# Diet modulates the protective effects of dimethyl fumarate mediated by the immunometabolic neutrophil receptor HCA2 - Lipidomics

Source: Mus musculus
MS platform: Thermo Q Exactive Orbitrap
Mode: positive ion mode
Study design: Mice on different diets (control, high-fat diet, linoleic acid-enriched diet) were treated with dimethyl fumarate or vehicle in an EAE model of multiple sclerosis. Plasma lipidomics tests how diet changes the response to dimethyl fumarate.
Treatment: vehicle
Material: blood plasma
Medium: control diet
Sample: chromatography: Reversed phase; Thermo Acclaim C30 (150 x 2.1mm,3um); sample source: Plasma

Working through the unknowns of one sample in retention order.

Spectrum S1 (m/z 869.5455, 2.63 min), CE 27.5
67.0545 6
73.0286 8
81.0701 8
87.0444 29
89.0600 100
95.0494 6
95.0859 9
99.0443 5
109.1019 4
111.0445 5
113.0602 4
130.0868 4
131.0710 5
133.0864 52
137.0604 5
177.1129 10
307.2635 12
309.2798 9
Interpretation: Fragments with one fitting formula: 95.0859 C7H11+, 89.0600 C4H9O2+, 87.0444 C4H7O2+, 81.0701 C6H9+, 73.0286 C3H5O2+, 67.0545 C5H7+.

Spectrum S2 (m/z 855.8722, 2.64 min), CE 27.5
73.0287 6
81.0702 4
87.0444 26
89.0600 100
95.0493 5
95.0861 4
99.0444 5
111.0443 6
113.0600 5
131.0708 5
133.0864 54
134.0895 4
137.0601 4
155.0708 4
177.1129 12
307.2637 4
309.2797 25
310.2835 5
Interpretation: Fragments with one fitting formula: 89.0600 C4H9O2+, 87.0444 C4H7O2+, 73.0287 C3H5O2+. The spectrum may be mixed.

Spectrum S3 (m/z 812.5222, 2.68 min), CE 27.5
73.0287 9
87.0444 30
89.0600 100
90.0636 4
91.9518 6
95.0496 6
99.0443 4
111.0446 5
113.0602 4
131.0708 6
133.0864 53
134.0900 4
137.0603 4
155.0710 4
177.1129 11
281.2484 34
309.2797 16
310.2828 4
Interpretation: Ion formula probably C36H78NO18+. The call may need more than this one scan. (p = 0.64).
Chance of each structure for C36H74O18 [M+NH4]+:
  COCCOCCOCCOCCOCCOCCOCCOCCOCCOCCOCCOCCOCCOCCOCCOCCOCCOC (0.30)
  COCCOCCOCCOCCOCCOCC(COCCOCCOCCOCCOCCOC)OCCOCCOCCOCCOCCOC (0.03)
  other (0.67)
Peak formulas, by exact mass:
  m/z 309.2797 C20H37O2+
  m/z 281.2484 C18H33O2+
  m/z 177.1129 C8H17O4+
  m/z 133.0864 C6H13O3+
  m/z 131.0708 C6H11O3+
  m/z 111.0446 C6H7O2+
  m/z 99.0443 C5H7O2+
  m/z 95.0496 C6H7O+
  m/z 89.0600 C4H9O2+
  m/z 87.0444 C4H7O2+
  m/z 73.0287 C3H5O2+

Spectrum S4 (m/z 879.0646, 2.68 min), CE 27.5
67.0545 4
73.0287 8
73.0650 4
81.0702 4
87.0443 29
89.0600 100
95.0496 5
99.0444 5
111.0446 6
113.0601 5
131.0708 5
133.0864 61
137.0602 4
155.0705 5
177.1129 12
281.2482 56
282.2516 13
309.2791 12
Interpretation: Fragments with one fitting formula: 89.0600 C4H9O2+, 87.0443 C4H7O2+, 73.0287 C3H5O2+.

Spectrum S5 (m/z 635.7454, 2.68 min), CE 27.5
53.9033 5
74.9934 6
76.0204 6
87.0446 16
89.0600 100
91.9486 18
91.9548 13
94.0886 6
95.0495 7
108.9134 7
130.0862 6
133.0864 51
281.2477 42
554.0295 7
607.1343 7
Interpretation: Fragments with one fitting formula: 89.0600 C4H9O2+, 87.0446 C4H7O2+.

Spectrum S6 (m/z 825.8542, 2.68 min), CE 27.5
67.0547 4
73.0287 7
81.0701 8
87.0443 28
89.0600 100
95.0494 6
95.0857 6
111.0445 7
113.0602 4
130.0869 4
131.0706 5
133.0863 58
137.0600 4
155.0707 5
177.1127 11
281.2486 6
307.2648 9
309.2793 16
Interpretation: Fragments with one fitting formula: 95.0857 C7H11+, 89.0600 C4H9O2+, 87.0443 C4H7O2+, 81.0701 C6H9+, 73.0287 C3H5O2+.

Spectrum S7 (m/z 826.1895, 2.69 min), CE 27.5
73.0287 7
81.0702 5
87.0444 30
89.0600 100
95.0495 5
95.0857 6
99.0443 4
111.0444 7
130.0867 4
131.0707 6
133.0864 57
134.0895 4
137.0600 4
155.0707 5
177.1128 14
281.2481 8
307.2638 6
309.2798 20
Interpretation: Fragments with one fitting formula: 95.0857 C7H11+, 89.0600 C4H9O2+, 87.0444 C4H7O2+, 81.0702 C6H9+, 73.0287 C3H5O2+. The spectrum may be mixed.

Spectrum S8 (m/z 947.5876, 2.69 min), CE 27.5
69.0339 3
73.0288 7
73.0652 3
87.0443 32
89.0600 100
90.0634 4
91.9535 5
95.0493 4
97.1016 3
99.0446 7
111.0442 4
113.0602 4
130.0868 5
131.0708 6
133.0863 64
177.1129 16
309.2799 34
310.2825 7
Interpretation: Fragments with one fitting formula: 89.0600 C4H9O2+, 87.0443 C4H7O2+, 73.0288 C3H5O2+. The spectrum may be mixed.
